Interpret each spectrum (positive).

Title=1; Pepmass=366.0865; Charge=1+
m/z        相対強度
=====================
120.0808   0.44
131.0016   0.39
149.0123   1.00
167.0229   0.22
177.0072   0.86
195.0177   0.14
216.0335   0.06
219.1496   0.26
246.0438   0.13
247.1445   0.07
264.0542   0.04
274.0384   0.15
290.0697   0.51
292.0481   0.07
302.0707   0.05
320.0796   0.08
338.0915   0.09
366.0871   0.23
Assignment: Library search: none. Formula: undetermined. By mass alone: 120.0808 C8H10N+. Possible markers: 120.0808 (phenylalanine immonium). Observed at 100 s.

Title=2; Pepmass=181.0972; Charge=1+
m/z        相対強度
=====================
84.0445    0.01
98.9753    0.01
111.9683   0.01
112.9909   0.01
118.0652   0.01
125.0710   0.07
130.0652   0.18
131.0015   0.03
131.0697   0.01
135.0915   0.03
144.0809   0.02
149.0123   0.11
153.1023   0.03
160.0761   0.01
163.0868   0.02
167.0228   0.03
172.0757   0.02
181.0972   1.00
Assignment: Composition C9H13N2O2+; not identified further. Observed at 110 s.

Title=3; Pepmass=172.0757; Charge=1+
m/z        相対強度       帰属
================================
89.9400    0.03
98.9900    0.03
107.9507   0.03
109.1013   0.26
117.0703   0.03
125.9612   0.03
130.0651   0.03
130.9665   0.08
137.0959   0.01
143.0731   0.07
144.0482   0.02
144.0809   1.00       C10H10N+ (loss of CO)
145.0650   0.02
148.9772   0.16
154.0321   0.01
154.0655   0.04
172.0758   0.75       precursor
Assignment: Composition C11H10NO+; not identified further. This scan alone may not settle the call. Observed at 122 s.

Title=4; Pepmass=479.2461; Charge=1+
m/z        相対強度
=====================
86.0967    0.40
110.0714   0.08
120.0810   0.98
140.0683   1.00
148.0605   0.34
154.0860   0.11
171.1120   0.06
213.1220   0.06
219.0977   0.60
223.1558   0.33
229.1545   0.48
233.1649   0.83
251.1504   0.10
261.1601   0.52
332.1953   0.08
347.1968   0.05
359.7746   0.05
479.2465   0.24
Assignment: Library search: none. Formula: undetermined. By mass alone: 120.0810 C8H10N+, 86.0967 C5H12N+. Possible markers: 120.0810 (phenylalanine immonium), 86.0967 (leucine or isoleucine immonium). Observed at 125 s.

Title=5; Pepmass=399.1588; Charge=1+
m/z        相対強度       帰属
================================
86.0966    0.08       C5H12N+
118.0652   0.15       C8H8N+
130.0653   0.88       C9H8N+
144.0809   0.35       C10H10N+
160.0756   0.03
172.0758   0.65       C11H10NO+
185.1648   0.09       C10H21N2O+
187.1079   0.76       C8H15N2O3+
190.0864   1.00       C11H12NO2+
213.1595   0.02
Assignment: Ion formula probably C18H27N2O6S+. Observed at 96 s.
Chance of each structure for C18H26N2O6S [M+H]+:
CC(O)C(=O)N1C(CN(C(C)C)S(C)(=O)=O)C(c2ccccc2)C1C(=O)O (in silico): 0.12
something else: 0.88

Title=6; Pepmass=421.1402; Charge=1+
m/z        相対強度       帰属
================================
115.0366   0.08       C3H8NaO3+
130.0652   0.02
140.0141   0.06
140.0684   0.11       C5H11NNaO2+
212.0684   0.02
232.0616   1.00
421.1407   0.78       precursor
Assignment: C18H26N2NaO6S+; most likely C18H26N2O6S as [M+Na]+. No structure assigned. Observed at 95 s.

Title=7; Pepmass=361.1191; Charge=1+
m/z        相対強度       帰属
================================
86.0965    0.03
87.1000    0.02
130.0649   0.02
172.0405   1.00       C5H11NNaO2S+ (loss of C11H11NO2)
212.0684   0.10       C11H11NNaO2+ (loss of C5H11NO2S)
230.1214   0.01
248.1319   0.01
343.0940   0.01
361.1197   0.58       precursor
Assignment: Ion formula probably C16H22N2NaO4S+. Observed at 119 s.

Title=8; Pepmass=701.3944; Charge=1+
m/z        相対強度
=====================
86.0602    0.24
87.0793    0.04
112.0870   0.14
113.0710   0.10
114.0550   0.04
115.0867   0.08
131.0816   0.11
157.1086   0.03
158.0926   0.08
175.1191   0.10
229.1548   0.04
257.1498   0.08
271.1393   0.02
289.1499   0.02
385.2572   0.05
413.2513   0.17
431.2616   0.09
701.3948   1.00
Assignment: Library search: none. Formula: undetermined. By mass alone: 131.0816 C5H11N2O2+, 115.0867 C5H11N2O+, 114.0550 C5H8NO2+, 113.0710 C5H9N2O+, 86.0602 C4H8NO+. Observed at 125 s.

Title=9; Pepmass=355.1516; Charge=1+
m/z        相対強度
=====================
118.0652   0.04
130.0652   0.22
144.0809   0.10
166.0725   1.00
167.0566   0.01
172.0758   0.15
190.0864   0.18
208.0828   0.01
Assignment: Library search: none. Formula: undetermined. By mass alone: 144.0809 C10H10N+, 130.0652 C9H8N+. Possible markers: 130.0652 (indole methylene). Observed at 115 s.

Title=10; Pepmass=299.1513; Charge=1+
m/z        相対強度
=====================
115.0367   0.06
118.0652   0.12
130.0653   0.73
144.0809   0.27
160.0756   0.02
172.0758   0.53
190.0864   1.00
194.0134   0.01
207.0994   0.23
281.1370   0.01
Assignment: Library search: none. Formula candidates: C16H19N4O2+, score 0.67. The first would be C16H18N4O2 as [M+H]+. Under C16H19N4O2+: fragments: 190.0864 C11H12NO2+, 172.0758 C11H10NO+, 144.0809 C10H10N+, 130.0653 C9H8N+, 118.0652 C8H8N+. Observed at 110 s.

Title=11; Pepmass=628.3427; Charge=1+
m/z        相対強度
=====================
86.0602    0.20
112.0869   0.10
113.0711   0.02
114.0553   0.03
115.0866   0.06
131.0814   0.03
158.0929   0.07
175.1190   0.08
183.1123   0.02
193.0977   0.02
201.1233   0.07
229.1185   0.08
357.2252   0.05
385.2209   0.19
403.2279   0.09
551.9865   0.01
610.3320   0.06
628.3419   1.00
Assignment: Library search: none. Formula candidates: C26H46N9O9+, score 0.08. Mass differences fit H2O to 610.3320. By mass alone: 131.0814 C5H11N2O2+, 115.0866 C5H11N2O+, 114.0553 C5H8NO2+, 113.0711 C5H9N2O+, 112.0869 C5H10N3+, 86.0602 C4H8NO+. Observed at 98 s.

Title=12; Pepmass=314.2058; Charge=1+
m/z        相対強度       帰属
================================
84.0809    0.02
86.0966    0.19       C5H12N+
98.0965    0.15       C6H12N+
112.1121   0.22       C7H14N+
118.0863   0.01
126.0915   0.01
141.1386   0.07       C8H17N2+ (loss of C7H11NO4)
144.1020   0.01
152.0707   0.03
155.1180   0.52       C8H15N2O+ (loss of C7H13NO3)
169.1336   0.26       C9H17N2O+ (loss of C6H11NO3)
183.1130   0.02
197.1285   0.33       C10H17N2O2+ (loss of C5H11NO2)
201.1234   1.00       C9H17N2O3+ (loss of C6H11NO)
215.1391   0.01
243.1702   0.01
314.2068   0.11       precursor
Assignment: C15H28N3O4+; most likely C15H27N3O4 as [M+H]+. No structure assigned. Observed at 126 s.

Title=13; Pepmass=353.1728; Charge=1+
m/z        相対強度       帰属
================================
84.0809    0.01       C5H10N+
126.0912   0.03       C7H12NO+
128.0705   0.02       C6H10NO2+
153.0547   0.03       C8H9O3+
154.0864   0.01       C8H12NO2+ (loss of C9H13NO4)
195.1111   0.01
201.1024   0.11       C12H13N2O+ (loss of C5H12O5)
213.1234   0.11       C10H17N2O3+ (loss of C7H8O3)
219.1133   0.06       C12H15N2O2+ (loss of C5H10O4)
221.1290   0.03       C12H17N2O2+ (loss of C5H8O4)
221.1655   0.07       C13H21N2O+ (loss of C4H4O5)
230.1396   0.04       C11H20NO4+ (loss of C6H5NO2)
231.1022   0.01       C14H15O3+ (loss of C3H10N2O3)
248.1278   0.08       C14H18NO3+ (loss of C3H7NO3)
249.1597   0.02       C14H21N2O2+ (loss of C3H4O4)
294.1330   0.09       C15H20NO5+ (loss of C2H5NO)
335.1599   0.09       C17H23N2O5+ (loss of H2O)
353.1715   1.00       precursor
Assignment: C17H25N2O6+; most likely C17H24N2O6 as [M+H]+. No structure assigned. This scan alone may not settle the call. Observed at 102 s.

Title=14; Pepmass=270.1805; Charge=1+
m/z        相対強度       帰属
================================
84.0809    0.10       C5H10N+ (loss of C8H14N2O3)
89.0599    0.08
112.0758   0.04
112.0871   0.04       C5H10N3+ (loss of C8H14O3)
126.0914   0.11       C7H12NO+ (loss of C6H12N2O2)
127.0865   0.10       C6H11N2O+ (loss of C7H13NO2)
133.0864   0.03
138.1283   0.02
157.1087   0.10
183.1491   0.13       C10H19N2O+ (loss of C3H5NO2)
210.1603   0.04
211.1443   1.00       C11H19N2O2+ (loss of C2H5NO)
225.1711   0.03
228.1708   0.60       C11H22N3O2+ (loss of C2H2O)
242.1983   0.13
252.1709   0.03
253.1657   0.04
270.1807   0.87       precursor
Assignment: C13H24N3O3+; most likely C13H23N3O3 as [M+H]+. No structure assigned. Class: Carboxylic acids and derivatives. Observed at 101 s.
Chance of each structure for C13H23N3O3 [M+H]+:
CC(=O)NCCCCC1NC(=O)C(C(C)C)NC1=O (in silico): 0.16
something else: 0.84

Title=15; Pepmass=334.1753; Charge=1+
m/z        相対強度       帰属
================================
82.0653    0.04       C5H8N+
86.0966    0.08       C5H12N+
104.0529   0.12
114.0912   0.06       C6H12NO+
115.0867   0.13       C5H11N2O+
116.0705   0.04       C5H10NO2+
116.0900   0.04
127.0867   0.71       C6H11N2O+
132.1017   0.04       C6H14NO2+
150.0777   0.07
170.0813   0.16       C8H12NO3+ (loss of C9H12N2O)
175.0901   0.39
203.0851   0.18       C16H11+ (loss of CH13N3O4)
263.1417   0.04
266.1245   0.30
306.1790   0.04
316.1682   0.06
334.1743   1.00       precursor
Assignment: Ion formula probably C17H24N3O4+. This scan alone may not settle the call. Observed at 121 s.
Chance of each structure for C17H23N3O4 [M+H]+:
Ala-Pro-Phe, CC(N)C(=O)N1CCCC1C(=O)NC(Cc1ccccc1)C(=O)O: 0.39
something else: 0.61

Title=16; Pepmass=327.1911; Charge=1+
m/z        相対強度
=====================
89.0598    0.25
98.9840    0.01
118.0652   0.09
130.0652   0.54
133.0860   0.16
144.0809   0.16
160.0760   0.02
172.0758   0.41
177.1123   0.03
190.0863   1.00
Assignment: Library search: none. Formula candidates: C16H27N2O5+, score 0.24. By mass alone: 118.0652 C8H8N+, 89.0598 C4H9O2+. Possible markers: 89.0598 (polyethylene glycol unit). Observed at 108 s.

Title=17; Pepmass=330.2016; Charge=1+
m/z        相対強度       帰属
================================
86.0966    0.25       C5H12N+
100.1121   0.06       C6H14N+
118.0863   0.09       C5H12NO2+
128.1070   1.00       C7H14NO+
129.1022   0.04       C6H13N2O+
139.1230   0.14       C8H15N2+ (loss of C7H13NO5)
157.1337   0.09       C8H17N2O+ (loss of C7H11NO4)
167.1180   0.13       C9H15N2O+ (loss of C6H13NO4)
171.1129   0.07       C8H15N2O2+ (loss of C7H13NO3)
175.1078   0.05       C7H15N2O3+ (loss of C8H13NO2)
185.1286   0.16       C9H17N2O2+ (loss of C6H11NO3)
185.1647   0.09       C10H21N2O+ (loss of C5H7NO4)
195.1128   0.22       C10H15N2O2+ (loss of C5H13NO3)
213.1235   0.24       C10H17N2O3+ (loss of C5H11NO2)
213.1574   0.04
217.1185   0.19       C9H17N2O4+ (loss of C6H11NO)
284.1967   0.04       C14H26N3O3+ (loss of CH2O2)
330.2022   0.07       precursor
Assignment: C15H28N3O5+; most likely C15H27N3O5 as [M+H]+. No structure assigned. Class: Carboxylic acids and derivatives. Observed at 123 s.

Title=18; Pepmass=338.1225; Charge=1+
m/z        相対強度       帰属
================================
86.0603    0.01
204.0379   0.01
227.0113   0.01
233.0800   0.22       C12H10N4Na+ (loss of C3H7NO3)
245.0218   0.01
253.0634   0.04
261.0746   0.04       C13H10N4NaO+ (loss of C2H7NO2)
269.0577   0.02
271.0740   0.06
277.0927   0.01
278.1010   0.22       C13H13N5NaO+ (loss of C2H4O2)
287.0686   0.01
297.0529   0.06
315.0633   0.08
321.0959   0.30       C15H14N4NaO3+ (loss of NH3)
338.1223   1.00       precursor
Assignment: C15H17N5NaO3+; most likely C15H17N5O3 as [M+Na]+. No structure assigned. This ion alone may not settle the call. Observed at 95 s.

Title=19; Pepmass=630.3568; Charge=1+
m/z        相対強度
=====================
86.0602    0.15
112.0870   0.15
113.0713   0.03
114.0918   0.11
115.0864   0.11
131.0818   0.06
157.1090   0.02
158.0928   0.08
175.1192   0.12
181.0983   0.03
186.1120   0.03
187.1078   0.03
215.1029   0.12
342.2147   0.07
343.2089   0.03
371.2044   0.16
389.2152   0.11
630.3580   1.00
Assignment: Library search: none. Formula: undetermined. By mass alone: 131.0818 C5H11N2O2+, 115.0864 C5H11N2O+, 114.0918 C6H12NO+, 113.0713 C5H9N2O+, 112.0870 C5H10N3+, 86.0602 C4H8NO+. Observed at 105 s.

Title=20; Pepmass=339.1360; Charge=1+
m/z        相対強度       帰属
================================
118.0652   0.16       C8H8N+
130.0652   0.96       C9H8N+
143.0731   0.01
144.0809   0.39       C10H10N+ (loss of C6H13NO4S)
150.0776   0.16
160.0759   0.03
172.0758   0.65       C11H10NO+ (loss of C5H13NO3S)
190.0864   1.00       C11H12NO2+ (loss of C5H11NO2S)
339.1397   0.02       precursor
Assignment: Ion formula probably C16H23N2O4S+. This ion alone may not settle the call. Observed at 121 s.

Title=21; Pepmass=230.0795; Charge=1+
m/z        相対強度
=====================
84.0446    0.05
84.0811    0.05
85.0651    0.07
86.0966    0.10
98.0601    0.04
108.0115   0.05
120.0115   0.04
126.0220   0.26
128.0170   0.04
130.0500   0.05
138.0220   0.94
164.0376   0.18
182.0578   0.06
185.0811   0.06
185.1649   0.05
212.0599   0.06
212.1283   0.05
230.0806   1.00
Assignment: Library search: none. Formula: undetermined. By mass alone: 86.0966 C5H12N+, 85.0651 C5H9O+, 84.0811 C5H10N+, 84.0446 C4H6NO+. Observed at 95 s.

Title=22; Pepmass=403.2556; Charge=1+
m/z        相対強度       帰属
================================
86.0966    1.00       C5H12N+
131.0816   0.05       C5H11N2O2+
132.1020   0.13       C6H14NO2+
143.1178   0.12       C7H15N2O+
159.0767   0.09       C6H11N2O3+
171.1129   0.08       C8H15N2O2+
173.1285   0.36       C8H17N2O2+
183.1125   0.05       C9H15N2O2+
200.0237   0.05
201.1233   0.30       C9H17N2O3+
203.1391   0.28       C9H19N2O3+
233.1500   0.20       C10H21N2O4+ (loss of C8H14N2O2)
245.0918   0.16
254.1499   0.06       C12H20N3O3+ (loss of C6H15NO3)
272.1598   0.11       C12H22N3O4+ (loss of C6H13NO2)
290.1711   0.05       C12H24N3O5+ (loss of C6H11NO)
358.1760   0.06
385.2451   0.06       C18H33N4O5+ (loss of H2O)
Assignment: Ion formula probably C18H35N4O6+. Observed at 126 s.

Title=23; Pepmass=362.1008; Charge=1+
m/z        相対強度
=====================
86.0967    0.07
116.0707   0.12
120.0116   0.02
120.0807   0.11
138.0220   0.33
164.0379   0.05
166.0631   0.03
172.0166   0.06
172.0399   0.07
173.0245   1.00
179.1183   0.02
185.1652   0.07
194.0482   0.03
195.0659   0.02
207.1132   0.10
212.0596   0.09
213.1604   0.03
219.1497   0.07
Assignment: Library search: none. Formula: undetermined. By mass alone: 120.0807 C8H10N+, 116.0707 C5H10NO2+, 86.0967 C5H12N+. Observed at 125 s.

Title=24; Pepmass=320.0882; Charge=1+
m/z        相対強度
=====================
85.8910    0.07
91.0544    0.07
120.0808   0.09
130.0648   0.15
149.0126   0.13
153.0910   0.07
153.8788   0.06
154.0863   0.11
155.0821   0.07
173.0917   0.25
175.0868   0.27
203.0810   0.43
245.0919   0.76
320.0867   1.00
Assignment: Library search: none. Formula candidates: C14H14N3O6+, score 0.86. The first would be C14H13N3O6 as [M+H]+. Under C14H14N3O6+: fragments: 245.0919 C13H13N2O3+, 203.0810 C11H11N2O2+, 175.0868 C10H11N2O+, 130.0648 C9H8N+, 120.0808 C8H10N+, 91.0544 C7H7+. Observed at 101 s.

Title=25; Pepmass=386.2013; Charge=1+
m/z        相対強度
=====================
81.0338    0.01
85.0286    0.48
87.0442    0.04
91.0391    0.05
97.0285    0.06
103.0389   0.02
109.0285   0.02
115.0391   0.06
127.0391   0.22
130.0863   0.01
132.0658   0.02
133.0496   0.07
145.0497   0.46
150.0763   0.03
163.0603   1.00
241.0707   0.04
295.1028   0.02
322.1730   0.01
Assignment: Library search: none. Formula: undetermined. By mass alone: 115.0391 C5H7O3+, 85.0286 C4H5O2+. Observed at 113 s.

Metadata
Organism or sample type: Amycolatopsis
Mass spectrometer: Q-Exactive
Study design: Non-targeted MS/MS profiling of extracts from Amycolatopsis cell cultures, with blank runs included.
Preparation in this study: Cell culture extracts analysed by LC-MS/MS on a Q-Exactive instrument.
Material: cell culture extract
Method: Q-Exactive LC-MS/MS
Data set: Amycolatopsis Extracts
Keywords: Amycolatopsis, LC-MS/MS, extracts
